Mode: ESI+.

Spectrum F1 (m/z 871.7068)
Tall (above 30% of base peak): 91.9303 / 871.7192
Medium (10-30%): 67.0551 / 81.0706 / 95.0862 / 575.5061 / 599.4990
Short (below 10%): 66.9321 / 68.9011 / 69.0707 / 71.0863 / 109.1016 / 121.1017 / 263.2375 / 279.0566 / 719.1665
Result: By mass alone: 121.1017 C9H13+, 109.1016 C8H13+, 95.0862 C7H11+, 81.0706 C6H9+, 71.0863 C5H11+, 69.0707 C5H9+, 67.0551 C5H7+. RT = 16.8 min

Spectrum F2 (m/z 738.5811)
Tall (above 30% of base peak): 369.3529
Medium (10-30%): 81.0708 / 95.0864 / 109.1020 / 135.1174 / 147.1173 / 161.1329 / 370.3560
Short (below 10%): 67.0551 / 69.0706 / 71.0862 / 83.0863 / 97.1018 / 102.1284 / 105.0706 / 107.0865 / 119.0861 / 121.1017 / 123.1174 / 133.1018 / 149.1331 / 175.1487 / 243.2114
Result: By mass alone: 149.1331 C11H17+, 135.1174 C10H15+, 133.1018 C10H13+, 123.1174 C9H15+, 121.1017 C9H13+, 119.0861 C9H11+, 109.1020 C8H13+, 107.0865 C8H11+, 105.0706 C8H9+, 102.1284 C6H16N+, 97.1018 C7H13+, 95.0864 C7H11+, 83.0863 C6H11+, 81.0708 C6H9+, 71.0862 C5H11+, 69.0706 C5H9+, 67.0551 C5H7+. RT = 16.8 min

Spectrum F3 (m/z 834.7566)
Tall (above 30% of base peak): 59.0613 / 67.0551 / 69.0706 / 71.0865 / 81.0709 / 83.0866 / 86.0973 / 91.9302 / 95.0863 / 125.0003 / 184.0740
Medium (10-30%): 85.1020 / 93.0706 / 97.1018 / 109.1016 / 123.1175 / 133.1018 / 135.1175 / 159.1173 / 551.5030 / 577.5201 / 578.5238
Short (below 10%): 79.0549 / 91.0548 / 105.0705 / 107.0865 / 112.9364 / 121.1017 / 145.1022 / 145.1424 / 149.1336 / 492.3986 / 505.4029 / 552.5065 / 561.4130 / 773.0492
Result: By mass alone: 149.1336 C11H17+, 145.1022 C11H13+, 135.1175 C10H15+, 133.1018 C10H13+, 123.1175 C9H15+, 121.1017 C9H13+, 109.1016 C8H13+, 107.0865 C8H11+, 105.0705 C8H9+, 97.1018 C7H13+, 95.0863 C7H11+, 93.0706 C7H9+, 91.0548 C7H7+, 86.0973 C5H12N+, 85.1020 C6H13+, 83.0866 C6H11+, 81.0709 C6H9+, 79.0549 C6H7+, 71.0865 C5H11+, 69.0706 C5H9+, 67.0551 C5H7+, 59.0613 C2H7N2+. RT = 16.8 min

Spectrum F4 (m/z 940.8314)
Tall (above 30% of base peak): 80.9488 / 81.0707 [C6H9+] / 95.0865 [C7H11+] / 881.7589 [C57H101O6+ (C3H9N lost)] / 882.7595 [C56H100NO6+ (C4H10 lost)]
Medium (10-30%): 67.0551 [C5H7+] / 69.0707 [C5H9+] / 82.9456 / 93.0706 [C7H9+] / 105.0702 [C8H9+] / 109.1018 [C8H13+] / 619.5663 [C40H75O4+] / 855.7356 [C54H97NO6+•]
Short (below 10%): 71.0863 [C5H11+] / 79.0550 [C6H7+] / 83.0611 / 83.0863 [C6H11+] / 85.1022 [C6H13+] / 91.0551 [C7H7+] / 91.9301 / 97.1019 [C7H13+] / 107.0862 [C8H11+] / 119.0860 [C9H11+] / 121.1014 [C9H13+] / 123.1179 [C9H15+] / 131.0869 [C10H11+] / 133.1014 [C10H13+] / 137.1329 [C10H17+] / 145.1016 [C11H13+] / 203.1808 [C15H23+] / 341.3097 / 591.5320 / 620.5718 / 653.5482 / 714.2781 / 883.7599
Result: Best ion formula, uncertain: C60H110NO6+. RT = 16.8 min

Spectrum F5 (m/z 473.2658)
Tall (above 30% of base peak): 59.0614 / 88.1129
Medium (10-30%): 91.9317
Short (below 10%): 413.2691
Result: By mass alone: 88.1129 C5H14N+, 59.0614 C2H7N2+. RT = 16.9 min

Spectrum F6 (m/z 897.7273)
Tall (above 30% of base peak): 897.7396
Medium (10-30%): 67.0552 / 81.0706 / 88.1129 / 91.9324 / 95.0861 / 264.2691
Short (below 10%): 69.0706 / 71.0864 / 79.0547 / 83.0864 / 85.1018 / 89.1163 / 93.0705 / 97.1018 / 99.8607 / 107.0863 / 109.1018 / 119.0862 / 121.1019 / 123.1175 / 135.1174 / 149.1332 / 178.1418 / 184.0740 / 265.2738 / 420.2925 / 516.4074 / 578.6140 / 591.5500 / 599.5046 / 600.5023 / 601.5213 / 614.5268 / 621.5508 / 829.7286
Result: By mass alone: 149.1332 C11H17+, 135.1174 C10H15+, 123.1175 C9H15+, 121.1019 C9H13+, 119.0862 C9H11+, 109.1018 C8H13+, 107.0863 C8H11+, 97.1018 C7H13+, 95.0861 C7H11+, 93.0705 C7H9+, 88.1129 C5H14N+, 85.1018 C6H13+, 83.0864 C6H11+, 81.0706 C6H9+, 79.0547 C6H7+, 71.0864 C5H11+, 69.0706 C5H9+, 67.0552 C5H7+. RT = 16.9 min

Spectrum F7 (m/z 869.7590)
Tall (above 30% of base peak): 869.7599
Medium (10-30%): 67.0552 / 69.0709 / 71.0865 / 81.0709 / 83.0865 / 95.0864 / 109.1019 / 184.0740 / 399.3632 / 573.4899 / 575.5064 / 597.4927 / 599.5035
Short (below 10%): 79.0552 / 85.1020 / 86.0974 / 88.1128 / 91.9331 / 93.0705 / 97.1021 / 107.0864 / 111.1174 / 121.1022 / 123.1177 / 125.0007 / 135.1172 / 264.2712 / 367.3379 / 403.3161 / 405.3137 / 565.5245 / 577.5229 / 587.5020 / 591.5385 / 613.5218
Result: By mass alone: 123.1177 C9H15+, 121.1022 C9H13+, 111.1174 C8H15+, 109.1019 C8H13+, 107.0864 C8H11+, 97.1021 C7H13+, 95.0864 C7H11+, 93.0705 C7H9+, 88.1128 C5H14N+, 86.0974 C5H12N+, 85.1020 C6H13+, 83.0865 C6H11+, 81.0709 C6H9+, 79.0552 C6H7+, 71.0865 C5H11+, 69.0709 C5H9+, 67.0552 C5H7+. RT = 16.9 min

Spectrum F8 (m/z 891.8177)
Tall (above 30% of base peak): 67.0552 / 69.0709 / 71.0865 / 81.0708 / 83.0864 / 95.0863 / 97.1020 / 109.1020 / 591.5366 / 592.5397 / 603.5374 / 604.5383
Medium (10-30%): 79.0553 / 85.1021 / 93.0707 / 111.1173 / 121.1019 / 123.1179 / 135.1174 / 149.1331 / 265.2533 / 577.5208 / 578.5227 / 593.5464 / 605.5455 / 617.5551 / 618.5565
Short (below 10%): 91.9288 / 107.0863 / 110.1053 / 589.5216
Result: The ion is C56H108NO6+. Class: Glycerolipids. What was isolated is the M+1 isotope of that ion. RT = 16.9 min

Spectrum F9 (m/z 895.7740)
Tall (above 30% of base peak): 895.7753 [C56H104NaO6+ (precursor)]
Medium (10-30%): 95.0863 [C7H11+]
Short (below 10%): 67.0552 [C5H7+] / 69.0708 [C5H9+] / 71.0865 [C5H11+] / 74.0975 / 79.0552 [C6H7+] / 81.0708 [C6H9+] / 83.0865 [C6H11+] / 85.1022 [C6H13+] / 88.1129 / 91.9287 / 93.0708 [C7H9+] / 97.1020 [C7H13+] / 107.0864 [C8H11+] / 109.1020 [C8H13+] / 111.1177 [C8H15+] / 121.1018 [C9H13+] / 123.1175 [C9H15+] / 135.1178 [C10H15+] / 137.1329 [C10H17+] / 149.1331 [C11H17+] / 153.1278 [C10H17O+] / 247.2429 / 264.2696 / 265.2542 [C18H33O+] / 577.5252 [C37H69O4+] / 591.5370 / 592.5428 / 594.5459 / 599.5092 / 603.5323 [C37H72NaO4+] / 605.5490 [C37H74NaO4+] / 613.5193 / 614.5256 / 625.5220 [C39H70NaO4+]
Result: Best ion formula, uncertain: C56H104NaO6+. RT = 16.9 min

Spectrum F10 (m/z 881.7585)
Tall (above 30% of base peak): 881.7594 [C55H102NaO6+ (precursor)]
Medium (10-30%): 81.0708 [C6H9+] / 95.0863 [C7H11+]
Short (below 10%): 67.0552 [C5H7+] / 69.0708 [C5H9+] / 71.0865 [C5H11+] / 79.0551 [C6H7+] / 82.0742 / 83.0865 [C6H11+] / 85.1020 [C6H13+] / 91.9292 / 93.0707 [C7H9+] / 97.1018 [C7H13+] / 97.9682 / 97.9752 / 98.0805 / 98.0862 / 107.0862 [C8H11+] / 109.1020 [C8H13+] / 111.1175 [C8H15+] / 121.1017 [C9H13+] / 123.1175 [C9H15+] / 135.1177 [C10H15+] / 137.1328 [C10H17+] / 184.0743 / 224.2846 / 239.2387 [C16H31O+] / 265.2530 / 577.5217 / 578.5257 / 579.5346 / 597.4868 [C37H66NaO4+] / 599.5040 / 603.5352 / 604.5404 / 625.5195 [C39H70NaO4+]
Result: Ion C55H102NaO6+, likely [M+Na]+ of C55H102O6; structure open. RT = 16.9 min

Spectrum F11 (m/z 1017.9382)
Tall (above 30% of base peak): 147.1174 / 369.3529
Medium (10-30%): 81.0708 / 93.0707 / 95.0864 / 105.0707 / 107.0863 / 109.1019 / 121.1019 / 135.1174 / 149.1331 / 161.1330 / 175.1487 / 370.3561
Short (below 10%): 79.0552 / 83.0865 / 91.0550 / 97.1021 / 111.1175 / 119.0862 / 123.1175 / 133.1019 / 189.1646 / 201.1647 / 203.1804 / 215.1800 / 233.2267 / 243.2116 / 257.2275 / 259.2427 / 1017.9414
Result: By mass alone: 149.1331 C11H17+, 147.1174 C11H15+, 135.1174 C10H15+, 133.1019 C10H13+, 123.1175 C9H15+, 121.1019 C9H13+, 119.0862 C9H11+, 111.1175 C8H15+, 109.1019 C8H13+, 107.0863 C8H11+, 105.0707 C8H9+, 97.1021 C7H13+, 95.0864 C7H11+, 93.0707 C7H9+, 91.0550 C7H7+, 83.0865 C6H11+, 81.0708 C6H9+, 79.0552 C6H7+. RT = 16.9 min

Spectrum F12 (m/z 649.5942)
Tall (above 30% of base peak): 81.0708 [C6H9+] / 95.0864 [C7H11+] / 361.3112 [C24H41O2+] / 649.5936 [C45H77O2+ (precursor)]
Medium (10-30%): 67.0552 [C5H7+] / 69.0708 [C5H9+] / 93.0707 [C7H9+] / 107.0862 [C8H11+] / 109.1020 [C8H13+] / 119.0863 [C9H11+] / 121.1018 [C9H13+] / 123.1176 [C9H15+] / 133.1017 [C10H13+] / 135.1175 [C10H15+] / 147.1174 [C11H15+] / 149.1330 [C11H17+] / 369.3533 [C27H45+] / 373.3113 [C25H41O2+]
Short (below 10%): 71.0865 [C5H11+] / 79.0551 [C6H7+] / 83.0866 [C6H11+] / 91.0550 [C7H7+] / 97.1020 [C7H13+] / 105.0706 [C8H9+] / 111.1176 [C8H15+] / 137.1329 [C10H17+] / 159.1175 [C12H15+] / 161.1331 [C12H17+] / 163.1487 [C12H19+] / 175.1491 [C13H19+] / 177.1643 [C13H21+] / 189.1643 [C14H21+] / 203.1796 [C15H23+] / 205.1969 [C15H25+] / 347.2959 [C23H39O2+] / 362.3145
Result: Tentatively the lipid CE 18:2 (C45H76O2, [M+H]+). RT = 16.9 min

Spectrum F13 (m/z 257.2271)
Tall (above 30% of base peak): 198.1862 / 257.2273 [C19H29+ (precursor)]
Medium (10-30%): 81.0709 [C6H9+] / 95.0865 [C7H11+] / 107.0863 [C8H11+] / 109.1021 [C8H13+] / 121.1019 [C9H13+] / 135.1175 [C10H15+] / 147.1174 [C11H15+] / 149.1330 [C11H17+] / 161.1332 [C12H17+ (C7H12 lost)] / 175.1489 [C13H19+ (C6H10 lost)]
Short (below 10%): 59.0612 / 67.0552 [C5H7+] / 69.0710 [C5H9+] / 79.0553 [C6H7+] / 83.0864 [C6H11+] / 91.0551 [C7H7+] / 93.0708 [C7H9+] / 105.0707 [C8H9+] / 106.0658 / 119.0862 [C9H11+] / 123.1176 [C9H15+] / 133.1018 [C10H13+] / 145.1015 [C11H13+] / 159.1174 [C12H15+ (C7H14 lost)] / 162.1366 / 163.1487 [C12H19+ (C7H10 lost)] / 173.1333 [C13H17+ (C6H12 lost)] / 176.1523 / 187.1487 [C14H19+ (C5H10 lost)] / 201.1648 [C15H21+ (C4H8 lost)]
Result: The ion is C19H29+. RT = 17.0 min.
Ranked candidates: CC12C=CCC1C1CC=C3CCCCC3(C)C1CC2 as [M+H]+, p=0.21; Androstenol, CC12C=CCC1C1CCC3CC(O)CCC3(C)C1CC2 as [M+H-H2O]+, p=0.07; Androstane-3,17-diol, CC12CCC3C(CCC4CC(O)CCC43C)C1CCC2O as [M+H-2H2O]+, p=0.06; CC12CCCC=C1CCC1C2CCC2(C)C(O)CCC12 as [M+H-H2O]+, p=0.04; not listed, p=0.62

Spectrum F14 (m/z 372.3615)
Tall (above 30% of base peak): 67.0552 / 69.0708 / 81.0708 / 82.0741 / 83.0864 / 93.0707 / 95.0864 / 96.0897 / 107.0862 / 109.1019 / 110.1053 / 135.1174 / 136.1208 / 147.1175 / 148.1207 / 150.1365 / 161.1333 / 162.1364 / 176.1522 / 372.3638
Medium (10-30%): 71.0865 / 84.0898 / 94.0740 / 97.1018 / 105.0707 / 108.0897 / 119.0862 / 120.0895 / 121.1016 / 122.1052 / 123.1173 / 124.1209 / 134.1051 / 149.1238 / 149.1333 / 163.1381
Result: By mass alone: 161.1333 C12H17+, 149.1333 C11H17+, 147.1175 C11H15+, 135.1174 C10H15+, 123.1173 C9H15+, 121.1016 C9H13+, 119.0862 C9H11+, 109.1019 C8H13+, 107.0862 C8H11+, 105.0707 C8H9+, 97.1018 C7H13+, 95.0864 C7H11+, 93.0707 C7H9+, 83.0864 C6H11+, 81.0708 C6H9+, 71.0865 C5H11+, 69.0708 C5H9+, 67.0552 C5H7+. RT = 17.0 min

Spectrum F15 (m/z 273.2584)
Tall (above 30% of base peak): 95.0863 [C7H11+] / 109.1020 [C8H13+] / 141.0010 / 147.1174 [C11H15+] / 158.0276 / 214.0904 / 273.2585 [C20H33+ (precursor)]
Medium (10-30%): 67.0552 [C5H7+] / 69.0708 [C5H9+] / 81.0708 [C6H9+] / 93.0708 [C7H9+] / 95.0500 / 105.0453 / 105.0707 [C8H9+] / 107.0863 [C8H11+] / 119.0862 [C9H11+] / 121.1018 [C9H13+] / 133.1017 [C10H13+] / 135.1174 [C10H15+] / 161.1332 [C12H17+] / 175.1485 [C13H19+ (C7H14 lost)] / 189.1641 [C14H21+ (C6H12 lost)] / 217.1962 [C16H25+ (C4H8 lost)]
Short (below 10%): 57.0706 [C4H9+] / 71.0863 [C5H11+] / 77.0392 [C6H5+] / 79.0549 [C6H7+] / 83.0864 [C6H11+] / 91.0549 [C7H7+] / 97.1019 [C7H13+] / 123.1176 [C9H15+] / 149.1328 [C11H17+] / 162.1361 / 163.1486 [C12H19+] / 177.1635 / 203.1794 [C15H23+ (C5H10 lost)]
Result: Best ion formula, uncertain: C20H33+. RT = 17.0 min

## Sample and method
Species: Homo sapiens
MS platform: Q-Exactive
Preparation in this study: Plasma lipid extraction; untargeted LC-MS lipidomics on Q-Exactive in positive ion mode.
Run details: clinical group: early-stage lung cancer; method: positive mode LC-MS, Q-Exactive; material: plasma
Data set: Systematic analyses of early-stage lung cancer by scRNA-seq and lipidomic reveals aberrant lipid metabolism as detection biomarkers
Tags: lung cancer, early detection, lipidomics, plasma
